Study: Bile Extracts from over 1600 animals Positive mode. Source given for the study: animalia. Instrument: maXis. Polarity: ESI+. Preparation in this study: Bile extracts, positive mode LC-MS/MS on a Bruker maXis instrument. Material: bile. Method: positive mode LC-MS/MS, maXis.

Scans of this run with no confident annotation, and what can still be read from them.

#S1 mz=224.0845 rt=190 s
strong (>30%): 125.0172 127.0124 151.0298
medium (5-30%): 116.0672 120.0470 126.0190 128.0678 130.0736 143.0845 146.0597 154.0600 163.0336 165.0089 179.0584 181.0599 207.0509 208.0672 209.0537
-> Tentative composition C12H15ClNO+. Much of the strong signal is not assigned to this ion.

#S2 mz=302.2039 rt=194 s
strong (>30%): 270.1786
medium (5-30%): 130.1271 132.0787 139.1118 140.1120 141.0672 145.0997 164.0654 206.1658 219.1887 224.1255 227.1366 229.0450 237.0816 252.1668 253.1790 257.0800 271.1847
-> Neutral losses: CH4O to 270.1786.

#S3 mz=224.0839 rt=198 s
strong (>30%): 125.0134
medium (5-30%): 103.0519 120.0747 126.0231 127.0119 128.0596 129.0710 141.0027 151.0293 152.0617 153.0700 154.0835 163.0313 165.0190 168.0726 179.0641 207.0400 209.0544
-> Tentative composition C12H15ClNO+. Much of the strong signal is not assigned to this ion.

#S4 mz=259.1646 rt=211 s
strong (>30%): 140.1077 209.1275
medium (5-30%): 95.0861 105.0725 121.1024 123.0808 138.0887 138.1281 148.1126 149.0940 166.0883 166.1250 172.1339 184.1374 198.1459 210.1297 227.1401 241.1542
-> Likely formula C12H22N2O4 ([M+H]+, ion C12H23N2O4+).
Assigned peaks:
95.0861: C7H11+
121.1024: C9H13+
123.0808: C8H11O+
138.1281: C9H16N+
140.1077: C8H14NO+
148.1126: C10H14N+
172.1339: C9H18NO2+ loss of C3H5NO2
209.1275: C11H17N2O2+ loss of CH6O2
227.1401: C11H19N2O3+ loss of CH4O
241.1542: C12H21N2O3+ loss of H2O

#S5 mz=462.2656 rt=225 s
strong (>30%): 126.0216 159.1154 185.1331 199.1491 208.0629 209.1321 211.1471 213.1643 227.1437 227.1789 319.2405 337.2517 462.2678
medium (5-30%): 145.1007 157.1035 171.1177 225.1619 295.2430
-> Tentative composition C26H40NO4S+.
Assigned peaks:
126.0216: C2H8NO3S+
145.1007: C11H13+
157.1035: C9H17S+
171.1177: C13H15+
185.1331: C14H17+
199.1491: C15H19+
208.0629: C7H14NO4S+
209.1321: C16H17+
211.1471: C16H19+
213.1643: C16H21+
225.1619: C17H21+
227.1437: C16H19O+
227.1789: C17H23+
319.2405: C24H31+
337.2517: C24H33O+
462.2678: C26H40NO4S+ precursor

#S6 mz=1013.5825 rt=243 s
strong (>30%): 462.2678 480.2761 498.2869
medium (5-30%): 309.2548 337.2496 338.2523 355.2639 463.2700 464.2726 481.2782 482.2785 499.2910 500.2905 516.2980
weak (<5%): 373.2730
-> Tentative composition C52H89N2O13S2+. Another ion of the same compound would help confirm this.
Assigned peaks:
309.2548: C18H33N2O2+

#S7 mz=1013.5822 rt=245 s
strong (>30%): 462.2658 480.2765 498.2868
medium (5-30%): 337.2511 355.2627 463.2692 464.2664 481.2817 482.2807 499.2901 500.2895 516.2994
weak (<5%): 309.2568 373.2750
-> Tentative composition C52H89N2O13S2+. Another ion of the same compound would help confirm this.
Assigned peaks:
309.2568: C23H33+
355.2627: C24H35O2+

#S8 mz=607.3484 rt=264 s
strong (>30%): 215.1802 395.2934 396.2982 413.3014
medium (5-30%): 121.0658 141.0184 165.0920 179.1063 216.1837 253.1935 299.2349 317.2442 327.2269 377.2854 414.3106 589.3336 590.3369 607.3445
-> Tentative composition C32H48N4NaO6+. Another ion of the same compound would help confirm this.
Assigned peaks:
121.0658: C8H9O+
165.0920: C10H13O2+
179.1063: C11H15O2+
215.1802: C16H23+
589.3336: C32H46N4NaO5+ loss of H2O
607.3445: C32H48N4NaO6+ precursor

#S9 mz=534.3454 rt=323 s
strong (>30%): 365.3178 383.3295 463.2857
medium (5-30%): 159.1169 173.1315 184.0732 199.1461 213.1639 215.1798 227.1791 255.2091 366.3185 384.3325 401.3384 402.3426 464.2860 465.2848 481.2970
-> Tentative composition C27H52NO7S+.

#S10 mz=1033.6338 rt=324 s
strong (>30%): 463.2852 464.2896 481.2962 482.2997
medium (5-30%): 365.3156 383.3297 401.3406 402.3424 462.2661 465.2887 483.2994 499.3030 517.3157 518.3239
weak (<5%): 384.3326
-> Tentative composition C54H97O14S2+.
Assigned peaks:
383.3297: C27H43O+
401.3406: C27H45O2+

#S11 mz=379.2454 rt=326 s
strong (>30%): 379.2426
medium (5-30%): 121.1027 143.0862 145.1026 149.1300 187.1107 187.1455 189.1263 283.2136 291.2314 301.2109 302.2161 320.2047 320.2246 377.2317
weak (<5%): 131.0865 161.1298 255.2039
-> Low-mass fragments fit 143.0862 C11H11+, 131.0865 C10H11+.

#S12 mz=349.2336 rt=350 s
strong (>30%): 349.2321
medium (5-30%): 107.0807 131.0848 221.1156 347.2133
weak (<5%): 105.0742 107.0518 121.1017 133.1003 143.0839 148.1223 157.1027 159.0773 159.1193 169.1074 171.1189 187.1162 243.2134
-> Low-mass fragments fit 121.1017 C9H13+, 107.0807 C3H11N2O2+.

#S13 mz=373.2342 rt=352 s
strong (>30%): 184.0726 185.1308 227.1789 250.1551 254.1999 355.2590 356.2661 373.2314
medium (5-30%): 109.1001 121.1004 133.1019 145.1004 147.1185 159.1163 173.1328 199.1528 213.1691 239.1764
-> Neutral losses: C6H10O4 to 227.1789. Low-mass fragments fit 173.1328 C13H17+, 133.1019 C10H13+.

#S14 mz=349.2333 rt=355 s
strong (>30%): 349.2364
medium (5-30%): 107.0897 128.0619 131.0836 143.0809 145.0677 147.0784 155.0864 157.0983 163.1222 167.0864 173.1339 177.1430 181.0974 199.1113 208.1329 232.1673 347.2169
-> Unassigned.

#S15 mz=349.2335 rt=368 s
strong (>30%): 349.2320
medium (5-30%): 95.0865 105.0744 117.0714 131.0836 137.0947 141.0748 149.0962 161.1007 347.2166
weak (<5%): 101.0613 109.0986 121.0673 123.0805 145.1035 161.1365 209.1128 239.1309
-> Low-mass fragments fit 95.0865 C7H11+.

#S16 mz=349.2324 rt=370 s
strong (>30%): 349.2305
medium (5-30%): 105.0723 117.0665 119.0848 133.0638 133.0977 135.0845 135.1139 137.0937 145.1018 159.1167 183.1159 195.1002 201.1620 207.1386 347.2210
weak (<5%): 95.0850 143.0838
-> Low-mass fragments fit 159.1167 C12H15+, 145.1018 C11H13+.

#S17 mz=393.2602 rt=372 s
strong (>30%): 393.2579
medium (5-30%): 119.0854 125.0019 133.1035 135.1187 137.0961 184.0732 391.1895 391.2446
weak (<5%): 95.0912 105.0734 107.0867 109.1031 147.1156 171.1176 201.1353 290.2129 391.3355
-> Low-mass fragments fit 171.1176 C13H15+, 119.0854 C9H11+, 107.0867 C8H11+.

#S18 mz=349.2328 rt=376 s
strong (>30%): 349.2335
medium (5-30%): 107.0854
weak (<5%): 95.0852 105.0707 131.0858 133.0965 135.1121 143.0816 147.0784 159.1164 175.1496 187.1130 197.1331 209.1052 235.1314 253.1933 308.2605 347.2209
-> Low-mass fragments fit 135.1121 C5H15N2O2+, 133.0965 C5H13N2O2+, 131.0858 C10H11+, 107.0854 C8H11+, 105.0707 C8H9+. Tentative formulas, best first: C16H33N2O6+ 0.10.

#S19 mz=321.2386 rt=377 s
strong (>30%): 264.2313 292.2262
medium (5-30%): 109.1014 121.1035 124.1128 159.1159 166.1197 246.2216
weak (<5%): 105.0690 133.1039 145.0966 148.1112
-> Tentative composition C20H33O3+. A better scan would help confirm this. Much of the strong signal is not assigned to this ion.

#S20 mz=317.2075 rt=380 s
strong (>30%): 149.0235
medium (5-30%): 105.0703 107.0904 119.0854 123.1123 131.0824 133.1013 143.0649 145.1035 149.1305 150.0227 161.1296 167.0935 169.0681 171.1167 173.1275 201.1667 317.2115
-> Likely formula C18H30O3 ([M+Na]+, ion C18H30NaO3+).

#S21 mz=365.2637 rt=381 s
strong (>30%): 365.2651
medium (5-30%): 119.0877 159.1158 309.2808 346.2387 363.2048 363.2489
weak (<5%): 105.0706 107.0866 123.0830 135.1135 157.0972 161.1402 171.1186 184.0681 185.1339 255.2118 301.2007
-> Tentative composition C22H37O4+. A better scan would help confirm this.

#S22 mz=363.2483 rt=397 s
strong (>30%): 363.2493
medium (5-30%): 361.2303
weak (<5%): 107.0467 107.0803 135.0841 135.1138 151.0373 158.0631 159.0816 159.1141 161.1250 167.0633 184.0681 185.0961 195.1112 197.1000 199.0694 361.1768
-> Composition C20H36NaO4+; not identified further. Another ion of the same compound would help confirm this.

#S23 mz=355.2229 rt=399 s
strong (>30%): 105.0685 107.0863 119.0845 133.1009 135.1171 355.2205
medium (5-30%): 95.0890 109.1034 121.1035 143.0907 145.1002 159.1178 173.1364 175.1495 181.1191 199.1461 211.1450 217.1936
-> Low-mass fragments fit 159.1178 C12H15+, 135.1171 C10H15+, 133.1009 C10H13+, 107.0863 C8H11+. Tentative formulas, best first: C21H32NaO3+ 0.09.

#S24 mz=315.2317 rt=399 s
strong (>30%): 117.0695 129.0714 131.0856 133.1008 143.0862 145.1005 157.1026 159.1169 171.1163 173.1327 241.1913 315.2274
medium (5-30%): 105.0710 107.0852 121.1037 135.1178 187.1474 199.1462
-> Tentatively the lipid FA 20:5;O methyl ester (C21H32O3, [M+H-H2O]+).
Assigned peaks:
105.0710: C8H9+
107.0852: C8H11+
117.0695: C9H9+
131.0856: C10H11+
133.1008: C10H13+
135.1178: C10H15+
143.0862: C11H11+
145.1005: C11H13+
159.1169: C12H15+
171.1163: C13H15+
173.1327: C13H17+
187.1474: C14H19+

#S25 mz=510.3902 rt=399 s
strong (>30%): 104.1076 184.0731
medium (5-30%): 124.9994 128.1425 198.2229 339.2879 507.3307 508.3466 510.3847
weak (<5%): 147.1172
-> Tentatively the lipid LPC O-18:0 (C26H56NO6P, [M+H]+).
Assigned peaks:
104.1076: C5H14NO+
124.9994: C2H6O4P+
128.1425: C8H18N+
147.1172: C11H15+
184.0731: C5H15NO4P+
198.2229: C13H28N+
